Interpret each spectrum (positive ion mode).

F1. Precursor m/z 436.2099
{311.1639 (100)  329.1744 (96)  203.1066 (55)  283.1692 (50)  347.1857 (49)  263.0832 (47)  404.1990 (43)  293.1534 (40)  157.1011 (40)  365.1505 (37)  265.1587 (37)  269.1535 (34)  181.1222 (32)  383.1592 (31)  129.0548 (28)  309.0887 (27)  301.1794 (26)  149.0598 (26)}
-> Probably not a sample metabolite as such: calcium adduct ion, CaC17H36N2O8+. Confidence 0.63. RT 6.0 min.

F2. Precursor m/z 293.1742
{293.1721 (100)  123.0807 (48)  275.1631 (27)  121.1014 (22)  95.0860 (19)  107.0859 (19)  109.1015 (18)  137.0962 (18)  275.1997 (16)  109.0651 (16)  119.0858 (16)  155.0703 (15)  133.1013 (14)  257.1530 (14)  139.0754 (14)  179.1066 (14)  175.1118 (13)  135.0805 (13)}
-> Neutral losses: H2O to 275.1631, 2 H2O to 257.1530. Fragments with one fitting formula: 155.0703 C8H11O3+, 135.0805 C9H11O+, 119.0858 C9H11+, 109.1015 C8H13+, 109.0651 C7H9O+, 107.0859 C8H11+, 95.0860 C7H11+. RT 8.0 min.

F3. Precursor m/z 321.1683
{321.1673 (100) [C16H26NaO5+ (precursor)]  123.0806 (17)  303.1582 (14)  233.1514 (14) [C13H22NaO2+ loss of C3H4O3]  275.1628 (9) [C15H24NaO3+ loss of CH2O2]  109.1015 (8) [C8H13+]  107.0859 (8) [C8H11+]  109.0651 (8) [C7H9O+]  95.0860 (7) [C7H11+]  163.1115 (7) [C11H15O+]  119.0858 (7) [C9H11+]  121.1013 (7)  257.1536 (6)  133.1012 (6)  261.1477 (6)  149.0961 (6) [C10H13O+]  145.1011 (6) [C11H13+]  259.1670 (6) [C15H24NaO2+ loss of CH2O3]}
-> Best ion formula, uncertain: C16H26NaO5+. Confidence 0.72. RT 7.3 min.

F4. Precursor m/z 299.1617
{199.0730 (100) [C6H16O5P+]  123.0807 (75)  113.0600 (38) [C6H9O2+]  83.0861 (37) [C6H11+]  101.0965 (37) [C6H13O+]  107.0859 (28) [C8H11+]  111.0808 (28) [C7H11O+]  299.1581 (26)  109.1015 (21) [C8H13+]  263.1620 (20)  98.9846 (19) [H4O4P+]  97.0653 (19) [C6H9O+]  143.0105 (18) [C2H8O5P+]  245.1535 (18)  95.0860 (16) [C7H11+]  121.1014 (16)  109.0652 (15) [C7H9O+]  125.0962 (15) [C8H13O+]}
-> [M+H]+ of C12H27O6P; best candidate, uncertain: Bis(2-butoxyethyl) hydrogen phosphate, CCCCOCCOP(=O)(O)OCCOCCCC. Likely class: Organic phosphoric acids and derivatives. A better scan would help confirm this. Confidence 0.57. RT 6.1 min.
Candidates for C12H27O6P [M+H]+, with the chance of each: 0.57 Bis(2-butoxyethyl) hydrogen phosphate, CCCCOCCOP(=O)(O)OCCOCCCC; 0.43 none of these

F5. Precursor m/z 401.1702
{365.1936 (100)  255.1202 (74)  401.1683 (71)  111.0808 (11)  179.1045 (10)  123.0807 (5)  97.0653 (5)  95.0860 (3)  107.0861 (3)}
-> Neutral losses: HCl to 365.1936. Fragments with one fitting formula: 111.0808 C7H11O+. RT 7.2 min.

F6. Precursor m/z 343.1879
{98.9846 (100) [H4O4P+]  243.0991 (81) [C8H20O6P+]  143.0104 (80) [C2H8O5P+]  83.0861 (43) [C6H11+]  101.0965 (36) [C6H13O+]  125.0000 (33) [C2H6O4P+]  199.0729 (25) [C6H16O5P+]  343.1880 (15) [C14H32O7P+ (precursor)]  89.0602 (11) [C4H9O2+]  187.0366 (8) [C4H12O6P+]  169.0260 (5) [C4H10O5P+]  97.0652 (5) [C6H9O+]  123.0806 (5)  109.1015 (5) [C8H13+]  95.0860 (4) [C7H11+]  121.1013 (4)  107.0859 (4)  299.1618 (3)}
-> [M+H]+ of C14H31O7P; best candidate, uncertain: bis(2-butoxyethyl) 2-hydroxyethyl phosphate, CCCCOCCOP(=O)(OCCO)OCCOCCCC. Likely class: Organic phosphoric acids and derivatives. Confidence 0.63. RT 8.1 min.
Candidates for C14H31O7P [M+H]+, with the chance of each: 0.63 bis(2-butoxyethyl) 2-hydroxyethyl phosphate, CCCCOCCOP(=O)(OCCO)OCCOCCCC; 0.05 CCCCOCCOCCOP(=O)(O)OCCOCCCC (in silico); 0.32 none of these

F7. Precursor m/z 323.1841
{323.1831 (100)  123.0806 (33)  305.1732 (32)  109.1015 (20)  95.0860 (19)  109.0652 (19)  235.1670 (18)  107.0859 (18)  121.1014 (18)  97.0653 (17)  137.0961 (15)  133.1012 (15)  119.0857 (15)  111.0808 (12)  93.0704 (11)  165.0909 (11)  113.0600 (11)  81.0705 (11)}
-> Neutral losses: H2O to 305.1732. Fragments with one fitting formula: 119.0857 C9H11+, 113.0600 C6H9O2+, 111.0808 C7H11O+, 109.1015 C8H13+, 109.0652 C7H9O+, 107.0859 C8H11+, 97.0653 C6H9O+, 95.0860 C7H11+, 93.0704 C7H9+. RT 8.0 min.

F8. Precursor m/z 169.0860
{109.0652 (100) [C7H9O+ loss of C2H4O2]  123.0806 (47)  81.0705 (43) [C6H9+ loss of C3H4O3]  123.1169 (17)  109.1015 (14)  111.0443 (12) [C6H7O2+ loss of C3H6O]  169.0858 (10) [C9H13O3+ (precursor)]  79.0548 (9) [C6H7+ loss of C3H6O3]  95.0860 (4) [C7H11+ loss of C2H2O3]  127.0755 (4) [C7H11O2+ loss of C2H2O]  141.0910 (4)  111.0807 (4)  93.0704 (3)}
-> C9H13O3+; most likely C9H12O3 as [M+H]+. No structure assigned. Confidence 0.74. RT 5.9 min.

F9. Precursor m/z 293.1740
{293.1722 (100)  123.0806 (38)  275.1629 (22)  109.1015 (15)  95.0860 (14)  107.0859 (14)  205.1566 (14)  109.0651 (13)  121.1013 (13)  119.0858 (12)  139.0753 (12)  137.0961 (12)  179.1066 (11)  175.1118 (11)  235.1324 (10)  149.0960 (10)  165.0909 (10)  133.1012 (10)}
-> Neutral losses: H2O to 275.1629. Fragments with one fitting formula: 149.0960 C10H13O+, 119.0858 C9H11+, 109.1015 C8H13+, 109.0651 C7H9O+, 107.0859 C8H11+, 95.0860 C7H11+. RT 7.9 min.

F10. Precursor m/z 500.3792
{117.0913 (100) [C6H13O2+]  175.1330 (44) [C9H19O3+]  233.1747 (17) [C12H25O4+]  115.0757 (16) [C6H11O2+]  483.3532 (8) [C24H51O9+ loss of NH3]  123.0807 (7)  97.0652 (6) [C6H9O+]  99.0809 (5) [C6H11O+]  95.0862 (5) [C7H11+]  464.2871 (4)  109.0651 (4) [C7H9O+]  101.0965 (4) [C6H13O+]  291.2172 (4)  121.1015 (4)  251.1861 (4)  81.0704 (4)  109.1016 (4)  107.0860 (3)}
-> Likely PPG (8), CC(O)COC(C)COC(C)COC(C)COC(C)COC(C)COC(C)COC(C)CO (C24H50O9, [M+NH4]+). Likely class: Organooxygen compounds. Confidence 0.74. RT 7.8 min.
Candidates for C24H50O9 [M+NH4]+, with the chance of each: 0.74 PPG (8), CC(O)COC(C)COC(C)COC(C)COC(C)COC(C)COC(C)COC(C)CO; 0.05 OCCCOCCCOCCCOCCCOCCCOCCCOCCCOCCCO; 0.04 CC(O)COC(C)COC(C)COC(C)COCC(C)OCC(C)OCC(C)OCC(C)O; 0.17 none of these

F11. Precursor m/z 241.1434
{113.0600 (100) [C6H9O2+]  111.0807 (42) [C7H11O+]  223.1320 (39)  121.1014 (31)  205.1223 (29) [C13H17O2+ loss of 2 H2O]  177.1274 (28) [C12H17O+ loss of CH2O2 + H2O]  123.0806 (27)  195.1380 (19) [C12H19O2+ loss of CH2O2]  163.1117 (17) [C11H15O+ loss of C2H6O3]  107.0858 (16) [C8H11+]  159.1168 (16) [C12H15+ loss of CH6O4]  95.0860 (15) [C7H11+]  81.0705 (14) [C6H9+]  135.1169 (13)  123.1170 (13) [C9H15+]  119.0857 (13) [C9H11+]  97.0652 (12) [C6H9O+]  183.1018 (12) [C10H15O3+ loss of C3H6O]}
-> C13H21O4+; most likely C13H20O4 as [M+H]+. No structure assigned. Confidence 0.77. RT 6.3 min.

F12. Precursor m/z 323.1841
{323.1830 (100) [C16H28NaO5+ (precursor)]  305.1734 (30) [C16H26NaO4+ loss of H2O]  235.1670 (23) [C13H24NaO2+ loss of C3H4O3]  123.0807 (20)  109.0651 (13) [C7H9O+]  107.0859 (11) [C8H11+]  95.0860 (11) [C7H11+]  121.1014 (11)  137.0961 (10)  119.0858 (9) [C9H11+]  97.0652 (9) [C6H9O+]  109.1015 (9) [C8H13+]  133.1013 (9)  113.0600 (8) [C6H9O2+]  81.0705 (8) [C6H9+]  165.0910 (8) [C10H13O2+]  277.1790 (8)  149.0961 (7) [C10H13O+]}
-> Best ion formula, uncertain: C16H28NaO5+. Confidence 0.73. RT 7.9 min.

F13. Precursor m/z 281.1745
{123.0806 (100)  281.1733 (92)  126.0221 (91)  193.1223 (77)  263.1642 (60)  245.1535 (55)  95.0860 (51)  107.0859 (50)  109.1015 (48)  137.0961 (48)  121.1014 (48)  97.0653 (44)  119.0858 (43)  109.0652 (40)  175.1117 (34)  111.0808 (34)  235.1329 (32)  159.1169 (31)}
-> Neutral losses: H2O to 263.1642, 2 H2O to 245.1535, C2H6O to 235.1329. Fragments with one fitting formula: 159.1169 C12H15+, 119.0858 C9H11+, 111.0808 C7H11O+, 109.1015 C8H13+, 109.0652 C7H9O+, 107.0859 C8H11+, 97.0653 C6H9O+, 95.0860 C7H11+. RT 7.2 min.

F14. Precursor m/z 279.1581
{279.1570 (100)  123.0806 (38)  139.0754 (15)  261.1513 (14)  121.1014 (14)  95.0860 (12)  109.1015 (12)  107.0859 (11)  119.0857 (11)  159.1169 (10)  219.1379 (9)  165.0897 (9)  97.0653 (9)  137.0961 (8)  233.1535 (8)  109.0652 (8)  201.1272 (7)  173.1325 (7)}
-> Neutral losses: CH2O2 to 233.1535, C2H4O2 to 219.1379. Fragments with one fitting formula: 173.1325 C13H17+, 159.1169 C12H15+, 119.0857 C9H11+, 109.1015 C8H13+, 109.0652 C7H9O+, 107.0859 C8H11+, 97.0653 C6H9O+, 95.0860 C7H11+. RT 7.8 min.

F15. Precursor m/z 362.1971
{298.2011 (100)  362.1971 (58) [C20H28NO5+ (precursor)]  91.0547 (32) [C7H7+]  344.1867 (20) [C20H26NO4+ loss of H2O]  131.0856 (17) [C10H11+]  110.0604 (15) [C6H8NO+]  268.1694 (15) [C18H22NO+ loss of C2H6O4]  280.1905 (13) [C16H26NO3+ loss of C4H2O2]  129.0700 (11) [C10H9+]  223.1480 (11) [C17H19+]  159.0804 (10) [C11H11O+]  251.1430 (10) [C18H19O+]  118.0501 (8) [C4H8NO3+]  141.0699 (8) [C11H9+]  192.0688 (8)  100.0397 (8) [C4H6NO2+]  151.1117 (8) [C10H15O+]  158.0964 (8) [C11H12N+]}
-> Best ion formula, uncertain: C20H28NO5+. Confidence 0.76. RT 6.1 min.

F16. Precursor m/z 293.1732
{293.1720 (100) [C15H26NaO4+ (precursor)]  99.0445 (31) [C5H7O2+]  275.1622 (26) [C15H24NaO3+ loss of H2O]  205.1563 (24) [C12H22NaO+ loss of C3H4O3]  147.0804 (22) [C10H11O+]  123.0806 (21)  179.1066 (18) [C11H15O2+]  131.0704 (17) [C6H11O3+]  119.0857 (14) [C9H11+]  175.0754 (13)  231.1720 (12) [C14H24NaO+ loss of CH2O3]  207.1015 (12)  109.1015 (11) [C8H13+]  105.0702 (11) [C8H9+]  165.0910 (10) [C10H13O2+]  107.0859 (9) [C8H11+]  121.1013 (8)  175.1117 (8) [C12H15O+]}
-> Best ion formula, uncertain: C15H26NaO4+. This ion alone may not settle the call. Confidence 0.79. RT 7.6 min.

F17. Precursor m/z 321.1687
{321.1679 (100) [C16H26NaO5+ (precursor)]  123.0806 (24)  303.1590 (18)  109.0652 (13) [C7H9O+]  107.0858 (12) [C8H11+]  95.0860 (12) [C7H11+]  121.1014 (12)  119.0858 (10) [C9H11+]  133.1012 (10)  109.1016 (10) [C8H13+]  261.1482 (10) [C16H21O3+ loss of H5NaO2]  149.0962 (9) [C10H13O+]  275.1644 (9)  257.1534 (9)  159.1169 (9) [C12H15+]  81.0705 (9) [C6H9+]  97.0652 (8) [C6H9O+]  163.1116 (8) [C11H15O+]}
-> Best ion formula, uncertain: C16H26NaO5+. Confidence 0.72. RT 7.4 min.

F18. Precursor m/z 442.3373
{117.0913 (100) [C6H13O2+]  175.1329 (40) [C9H19O3+]  233.1747 (16) [C12H25O4+]  425.3108 (13) [C21H45O8+ loss of NH3]  115.0757 (11) [C6H11O2+]  410.2277 (8)  251.1852 (6) [C12H27O5+]  99.0809 (4) [C6H11O+]  101.0966 (4)  97.0653 (3)  123.0807 (3)}
-> Likely PPG (7), CC(O)COC(C)COC(C)COC(C)COC(C)COC(C)COC(C)CO (C21H44O8, [M+NH4]+). Likely class: Organooxygen compounds. Confidence 0.74. RT 7.0 min.
Candidates for C21H44O8 [M+NH4]+, with the chance of each: 0.74 PPG (7), CC(O)COC(C)COC(C)COC(C)COC(C)COC(C)COC(C)CO; 0.04 CC(O)COCC(C)OCC(C)OCC(C)OCC(C)OCC(C)OCC(C)O; 0.22 none of these

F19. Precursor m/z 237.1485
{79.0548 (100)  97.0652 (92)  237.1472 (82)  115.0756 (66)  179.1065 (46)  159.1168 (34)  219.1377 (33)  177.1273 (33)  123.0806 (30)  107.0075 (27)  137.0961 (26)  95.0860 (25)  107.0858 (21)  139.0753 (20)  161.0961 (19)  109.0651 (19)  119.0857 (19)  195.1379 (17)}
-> Neutral losses: H2O to 219.1377, C2H2O to 195.1379, C2H4O2 to 177.1273. Fragments with one fitting formula: 161.0961 C11H13O+, 159.1168 C12H15+, 119.0857 C9H11+, 115.0756 C6H11O2+, 109.0651 C7H9O+, 107.0858 C8H11+, 97.0652 C6H9O+, 95.0860 C7H11+. RT 6.2 min.

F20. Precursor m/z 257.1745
{193.1587 (100) [C13H21O+ loss of CH2O2 + H2O]  175.1480 (80) [C13H19+ loss of CH6O4]  221.1535 (66) [C14H21O2+ loss of 2 H2O]  257.1743 (30) [C14H25O4+ (precursor)]  135.1168 (27)  133.1012 (25)  119.0857 (22) [C9H11+]  95.0860 (22) [C7H11+]  121.1013 (18)  97.0652 (15) [C6H9O+]  109.1015 (13) [C8H13+]  107.0858 (13) [C8H11+]  203.1429 (12) [C14H19O+ loss of 3 H2O]  151.1480 (11) [C11H19+]  81.0704 (11) [C6H9+]  123.0805 (11)  137.0961 (10)  97.1016 (10) [C7H13+]}
-> A weak lead: FA 14:2;O2, C14H24O4, [M+H]+. Confidence 0.65. RT 7.9 min.

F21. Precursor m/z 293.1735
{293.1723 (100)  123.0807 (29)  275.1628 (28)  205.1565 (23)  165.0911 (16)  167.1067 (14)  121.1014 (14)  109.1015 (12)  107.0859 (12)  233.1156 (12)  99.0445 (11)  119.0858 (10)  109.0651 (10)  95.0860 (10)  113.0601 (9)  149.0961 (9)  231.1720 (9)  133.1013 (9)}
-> Neutral losses: H2O to 275.1628. Fragments with one fitting formula: 149.0961 C10H13O+, 119.0858 C9H11+, 113.0601 C6H9O2+, 109.1015 C8H13+, 109.0651 C7H9O+, 107.0859 C8H11+, 99.0445 C5H7O2+, 95.0860 C7H11+. RT 7.8 min.

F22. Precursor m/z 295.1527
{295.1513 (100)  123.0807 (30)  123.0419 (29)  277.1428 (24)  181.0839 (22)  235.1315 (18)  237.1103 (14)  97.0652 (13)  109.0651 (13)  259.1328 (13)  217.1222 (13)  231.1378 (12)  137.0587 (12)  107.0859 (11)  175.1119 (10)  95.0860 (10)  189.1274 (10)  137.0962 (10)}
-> Neutral losses: H2O to 277.1428, 2 H2O to 259.1328, C2H4O2 to 235.1315, CH2O2 + H2O to 231.1378. Fragments with one fitting formula: 109.0651 C7H9O+, 107.0859 C8H11+, 97.0652 C6H9O+, 95.0860 C7H11+. RT 5.7 min.

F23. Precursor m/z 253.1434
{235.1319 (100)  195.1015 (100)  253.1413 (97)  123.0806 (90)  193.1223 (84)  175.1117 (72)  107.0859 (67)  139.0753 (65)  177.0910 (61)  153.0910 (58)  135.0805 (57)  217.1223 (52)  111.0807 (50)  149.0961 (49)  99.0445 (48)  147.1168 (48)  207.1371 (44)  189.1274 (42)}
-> Neutral losses: 2 H2O to 217.1223, C2H4O2 to 193.1223, CH2O2 + H2O to 189.1274, C6H10O4 to 107.0859. Fragments with one fitting formula: 149.0961 C10H13O+, 135.0805 C9H11O+, 111.0807 C7H11O+, 107.0859 C8H11+, 99.0445 C5H7O2+. RT 5.9 min.

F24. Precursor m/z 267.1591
{249.1122 (100)  123.0806 (85)  249.1487 (76) [C15H21O3+ loss of H2O]  209.1172 (65) [C12H17O3+ loss of C3H6O]  121.1014 (62)  267.1586 (51) [C15H23O4+ (precursor)]  95.0496 (50) [C6H7O+]  113.0600 (48) [C6H9O2+]  119.0857 (48) [C9H11+]  189.1273 (43) [C13H17O+ loss of C2H6O3]  107.0859 (42) [C8H11+]  231.1377 (42) [C15H19O2+ loss of 2 H2O]  153.0910 (41) [C9H13O2+]  109.0651 (41) [C7H9O+]  207.1379 (40) [C13H19O2+ loss of C2H4O2]  111.0807 (39) [C7H11O+]  161.1324 (37) [C12H17+]  163.1117 (34) [C11H15O+]}
-> Ion formula C15H23O4+; adduct and structure open. Confidence 1.00. RT 5.8 min.
Candidates, with the chance of each: 0.07 CC1=COC2OC3(C)CCC4C(C)CCC1C24OO3 as [M+H]+; 0.05 Dihydroartemisinin, CC1CCC2C(C)C(O)OC3OC4(C)CCC1C32OO4 as [M+H-H2O]+; 0.88 none of these

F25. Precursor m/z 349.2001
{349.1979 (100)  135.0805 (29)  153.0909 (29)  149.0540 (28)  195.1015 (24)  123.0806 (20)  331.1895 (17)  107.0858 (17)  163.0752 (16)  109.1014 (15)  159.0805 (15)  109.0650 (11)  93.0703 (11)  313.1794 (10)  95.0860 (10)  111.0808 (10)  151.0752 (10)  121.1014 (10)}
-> Neutral losses: H2O to 331.1895, 2 H2O to 313.1794. Fragments with one fitting formula: 135.0805 C9H11O+, 111.0808 C7H11O+, 109.1014 C8H13+, 109.0650 C7H9O+, 107.0858 C8H11+, 95.0860 C7H11+, 93.0703 C7H9+. RT 7.9 min.

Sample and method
Source given for the study: environmental samples
Mass spectrometer: Q Exactive
Material: seawater dissolved organic matter
Extract: PPL solid-phase extraction
Title: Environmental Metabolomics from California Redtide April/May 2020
